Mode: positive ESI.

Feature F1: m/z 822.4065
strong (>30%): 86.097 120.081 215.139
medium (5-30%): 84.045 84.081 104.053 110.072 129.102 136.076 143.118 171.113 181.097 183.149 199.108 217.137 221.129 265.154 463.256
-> Low-mass fragments fit 171.113 C8H15N2O2+, 143.118 C7H15N2O+, 136.076 C8H10NO+, 110.072 C5H8N3+, 86.097 C5H12N+, 84.081 C5H10N+, 84.045 C4H6NO+. Often a marker: 136.076 (tyrosine immonium), 86.097 (leucine or isoleucine immonium), 84.081 (lysine or pipecolate immonium); isomers are possible. RT = 5.4 min

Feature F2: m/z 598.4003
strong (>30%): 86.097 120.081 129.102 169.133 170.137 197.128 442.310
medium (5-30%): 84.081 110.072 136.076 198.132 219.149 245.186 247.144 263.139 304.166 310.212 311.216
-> Likely formula C29H52N6O7 ([M+H]+, ion C29H53N6O7+). What was isolated is the M+1 isotope of that ion. Estimated probability 0.85. RT = 5.5 min

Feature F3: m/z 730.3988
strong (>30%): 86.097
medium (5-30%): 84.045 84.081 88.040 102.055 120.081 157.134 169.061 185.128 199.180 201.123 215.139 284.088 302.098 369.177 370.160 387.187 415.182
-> Low-mass fragments fit 169.061 C7H9N2O3+, 157.134 C8H17N2O+, 102.055 C4H8NO2+, 88.040 C3H6NO2+, 86.097 C5H12N+, 84.081 C5H10N+, 84.045 C4H6NO+. Often a marker: 86.097 (leucine or isoleucine immonium); isomers are possible. RT = 5.4 min

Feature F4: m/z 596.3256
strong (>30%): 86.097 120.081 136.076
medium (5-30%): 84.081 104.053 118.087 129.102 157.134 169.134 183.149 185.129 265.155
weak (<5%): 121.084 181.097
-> Low-mass fragments fit 169.134 C9H17N2O+, 157.134 C8H17N2O+, 136.076 C8H10NO+, 118.087 C5H12NO2+, 86.097 C5H12N+, 84.081 C5H10N+. Often a marker: 136.076 (tyrosine immonium), 86.097 (leucine or isoleucine immonium), 84.081 (lysine or pipecolate immonium); isomers are possible. RT = 5.5 min

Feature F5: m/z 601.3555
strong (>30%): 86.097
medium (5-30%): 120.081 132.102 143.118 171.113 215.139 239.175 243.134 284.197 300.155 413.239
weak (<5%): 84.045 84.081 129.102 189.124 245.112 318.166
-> Likely formula C27H48N6O9 ([M+H]+, ion C27H49N6O9+). Class: Carboxylic acids and derivatives. Estimated probability 0.90. RT = 5.4 min.
Peaks:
  413.239 C19H33N4O6+ (loss of C8H16N2O3)
  318.166 C13H24N3O6+
  300.155 C13H22N3O5+
  284.197 C14H26N3O3+
  243.134 C11H19N2O4+
  239.175 C13H23N2O2+
  215.139 C10H19N2O3+
  189.124 C8H17N2O3+
  171.113 C8H15N2O2+
  143.118 C7H15N2O+
  132.102 C6H14NO2+
  86.097 C5H12N+
  84.081 C5H10N+
  84.045 C4H6NO+

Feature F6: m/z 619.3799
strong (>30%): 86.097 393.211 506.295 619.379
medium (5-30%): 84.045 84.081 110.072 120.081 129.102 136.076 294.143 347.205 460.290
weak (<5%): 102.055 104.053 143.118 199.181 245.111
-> Likely formula C29H52N6O7 ([M+Na]+, ion C29H52N6NaO7+). This ion alone may not settle the call. Estimated probability 0.89. RT = 5.4 min.
Peaks:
  619.379 precursor
  506.295 C23H41N5NaO6+ (loss of C6H11NO)
  460.290 C22H39N5NaO4+ (loss of C7H13NO3)
  294.143 C12H21N3NaO4+
  245.111 C8H18N2NaO5+
  199.181 C11H23N2O+
  143.118 C7H15N2O+
  136.076 C8H10NO+
  110.072 C5H8N3+
  102.055 C4H8NO2+
  86.097 C5H12N+
  84.081 C5H10N+
  84.045 C4H6NO+

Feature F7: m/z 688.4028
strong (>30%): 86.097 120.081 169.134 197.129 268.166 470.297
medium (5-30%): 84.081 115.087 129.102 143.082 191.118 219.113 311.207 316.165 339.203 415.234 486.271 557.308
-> Likely formula C34H53N7O8 ([M+H]+, ion C34H54N7O8+). Class: Polypeptides. Estimated probability 0.89. RT = 5.5 min.
Peaks:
  557.308 C28H41N6O6+ (loss of C6H13NO2)
  486.271 C25H36N5O5+
  470.297 C22H40N5O6+
  316.165 C17H22N3O3+
  268.166 C13H22N3O3+
  219.113 C12H15N2O2+
  197.129 C10H17N2O2+
  191.118 C11H15N2O+
  169.134 C9H17N2O+
  143.082 C6H11N2O2+
  115.087 C5H11N2O+
  86.097 C5H12N+
  84.081 C5H10N+

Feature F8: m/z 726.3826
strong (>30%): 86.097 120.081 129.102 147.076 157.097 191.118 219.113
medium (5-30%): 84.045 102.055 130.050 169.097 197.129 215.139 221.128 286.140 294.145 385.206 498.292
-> Low-mass fragments fit 169.097 C8H13N2O2+, 157.097 C7H13N2O2+, 147.076 C5H11N2O3+, 130.050 C5H8NO3+, 102.055 C4H8NO2+, 86.097 C5H12N+, 84.045 C4H6NO+. Often a marker: 86.097 (leucine or isoleucine immonium), 84.045 (glutamate or glutamine fragment); isomers are possible. RT = 5.4 min

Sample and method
Species named by the depositors: Lingulodinium
Acquired on: Q Exactive
Study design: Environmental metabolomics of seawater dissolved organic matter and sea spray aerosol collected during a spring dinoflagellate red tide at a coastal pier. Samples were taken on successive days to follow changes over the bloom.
Sample metadata: material: seawater dissolved organic matter (PPL extracted); method: positive mode; setting: coastal pier, red tide bloom
Title: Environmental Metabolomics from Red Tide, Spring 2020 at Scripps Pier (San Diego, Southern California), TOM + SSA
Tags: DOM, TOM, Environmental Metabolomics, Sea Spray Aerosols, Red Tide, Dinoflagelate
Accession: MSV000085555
